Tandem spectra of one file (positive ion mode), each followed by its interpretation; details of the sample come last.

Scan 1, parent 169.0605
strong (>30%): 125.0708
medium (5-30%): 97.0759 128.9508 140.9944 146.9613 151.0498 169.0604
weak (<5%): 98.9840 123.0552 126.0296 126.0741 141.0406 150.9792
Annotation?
Mass differences fit CO2 to 125.0708. Ion formula probably C7H9N2O3+. May be an in-source fragment. Confidence 0.79. RT = 0.5 min

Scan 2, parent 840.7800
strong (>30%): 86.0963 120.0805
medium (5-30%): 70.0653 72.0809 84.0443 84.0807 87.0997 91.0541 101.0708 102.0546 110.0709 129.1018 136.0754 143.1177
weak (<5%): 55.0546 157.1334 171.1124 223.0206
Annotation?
By mass alone: 136.0754 C8H10NO+, 129.1018 C6H13N2O+, 120.0805 C8H10N+, 86.0963 C5H12N+, 84.0807 C5H10N+, 84.0443 C4H6NO+, 72.0809 C4H10N+, 70.0653 C4H8N+. Possible markers: 136.0754 (tyrosine immonium), 120.0805 (phenylalanine immonium), 86.0963 (leucine or isoleucine immonium). No formula scored well. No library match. RT = 5.0 min

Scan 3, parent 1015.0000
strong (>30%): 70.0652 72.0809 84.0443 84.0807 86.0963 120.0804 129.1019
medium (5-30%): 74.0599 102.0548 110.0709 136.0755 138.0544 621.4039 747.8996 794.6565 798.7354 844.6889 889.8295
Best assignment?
By mass alone: 129.1019 C6H13N2O+, 120.0804 C8H10N+, 110.0709 C5H8N3+, 86.0963 C5H12N+, 84.0807 C5H10N+, 84.0443 C4H6NO+, 72.0809 C4H10N+, 70.0652 C4H8N+. Possible markers: 120.0804 (phenylalanine immonium), 110.0709 (histidine immonium), 84.0807 (lysine or pipecolate immonium). No formula scored well. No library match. RT = 5.1 min

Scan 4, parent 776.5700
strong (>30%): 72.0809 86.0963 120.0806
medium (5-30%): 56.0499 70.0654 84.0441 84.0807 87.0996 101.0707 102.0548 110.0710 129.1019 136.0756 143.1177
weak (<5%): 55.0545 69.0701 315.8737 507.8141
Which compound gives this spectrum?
By mass alone: 136.0756 C8H10NO+, 129.1019 C6H13N2O+, 120.0806 C8H10N+, 86.0963 C5H12N+, 84.0807 C5H10N+, 84.0441 C4H6NO+, 72.0809 C4H10N+, 70.0654 C4H8N+. Possible markers: 136.0756 (tyrosine immonium), 120.0806 (phenylalanine immonium), 86.0963 (leucine or isoleucine immonium). No formula scored well. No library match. RT = 5.2 min

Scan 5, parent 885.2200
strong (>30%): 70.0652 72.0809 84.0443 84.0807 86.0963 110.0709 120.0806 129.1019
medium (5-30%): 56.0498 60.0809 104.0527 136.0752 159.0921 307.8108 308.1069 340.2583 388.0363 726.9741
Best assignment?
By mass alone: 129.1019 C6H13N2O+, 120.0806 C8H10N+, 110.0709 C5H8N3+, 86.0963 C5H12N+, 84.0807 C5H10N+, 84.0443 C4H6NO+, 72.0809 C4H10N+, 70.0652 C4H8N+. Possible markers: 120.0806 (phenylalanine immonium), 110.0709 (histidine immonium), 86.0963 (leucine or isoleucine immonium). No formula scored well. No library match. RT = 5.3 min

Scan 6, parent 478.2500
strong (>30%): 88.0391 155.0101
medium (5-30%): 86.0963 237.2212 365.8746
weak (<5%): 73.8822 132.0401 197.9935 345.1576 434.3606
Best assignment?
By mass alone: 88.0391 C3H6NO2+, 86.0963 C5H12N+. No formula scored well. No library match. RT = 5.8 min

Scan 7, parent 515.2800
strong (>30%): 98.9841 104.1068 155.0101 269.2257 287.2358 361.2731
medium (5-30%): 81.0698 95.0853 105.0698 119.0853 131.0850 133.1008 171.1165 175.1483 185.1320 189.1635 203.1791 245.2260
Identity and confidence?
By mass alone: 171.1165 C13H15+, 133.1008 C10H13+, 131.0850 C10H11+, 119.0853 C9H11+, 105.0698 C8H9+, 104.1068 C5H14NO+, 95.0853 C7H11+, 81.0698 C6H9+. Possible markers: 104.1068 (choline). No formula scored well. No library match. RT = 6.3 min

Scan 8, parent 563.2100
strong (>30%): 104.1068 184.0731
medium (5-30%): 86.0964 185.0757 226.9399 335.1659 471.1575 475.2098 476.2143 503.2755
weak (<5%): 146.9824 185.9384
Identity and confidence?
By mass alone: 104.1068 C5H14NO+, 86.0964 C5H12N+. Possible markers: 104.1068 (choline). No formula scored well. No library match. RT = 6.3 min

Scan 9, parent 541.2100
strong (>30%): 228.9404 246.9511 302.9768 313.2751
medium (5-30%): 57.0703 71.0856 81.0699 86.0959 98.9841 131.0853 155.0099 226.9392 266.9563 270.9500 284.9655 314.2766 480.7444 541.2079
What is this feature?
By mass alone: 131.0853 C10H11+, 86.0959 C5H12N+, 81.0699 C6H9+, 71.0856 C5H11+, 57.0703 C4H9+. No formula scored well. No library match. RT = 6.5 min

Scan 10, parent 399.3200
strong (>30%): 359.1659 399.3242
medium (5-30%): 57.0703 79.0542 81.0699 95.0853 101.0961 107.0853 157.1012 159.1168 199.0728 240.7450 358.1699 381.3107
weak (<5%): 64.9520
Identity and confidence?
By mass alone: 159.1168 C12H15+, 157.1012 C12H13+, 107.0853 C8H11+, 101.0961 C6H13O+, 95.0853 C7H11+, 81.0699 C6H9+, 79.0542 C6H7+, 57.0703 C4H9+. No formula scored well. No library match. RT = 7.8 min

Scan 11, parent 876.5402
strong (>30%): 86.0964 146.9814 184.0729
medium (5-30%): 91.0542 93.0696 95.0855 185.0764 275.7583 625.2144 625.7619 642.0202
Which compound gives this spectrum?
By mass alone: 95.0855 C7H11+, 93.0696 C7H9+, 91.0542 C7H7+, 86.0964 C5H12N+. No formula scored well. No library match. RT = 8.2 min

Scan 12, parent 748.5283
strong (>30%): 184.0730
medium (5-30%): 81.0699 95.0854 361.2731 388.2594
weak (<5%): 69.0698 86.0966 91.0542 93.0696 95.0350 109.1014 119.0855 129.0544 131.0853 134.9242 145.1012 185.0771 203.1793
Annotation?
Ion formula probably C43H75NO7P+. Likely class: Glycerophospholipids. Confidence 0.71. RT = 8.6 min

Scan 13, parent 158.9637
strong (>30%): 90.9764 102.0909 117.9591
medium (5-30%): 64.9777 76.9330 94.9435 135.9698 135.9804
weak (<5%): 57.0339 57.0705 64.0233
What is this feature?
Likely inorganic or metal-containing ion. Confidence 0.80. RT = 9.0 min

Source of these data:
Sample origin: Mus musculus
Instrument: Q Exactive
Preparation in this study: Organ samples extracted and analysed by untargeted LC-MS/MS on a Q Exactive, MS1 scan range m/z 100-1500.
Material: lung
Sex: female
Dataset: ABX 3D Mouse Plates 22-28
Keywords: 3DMouse
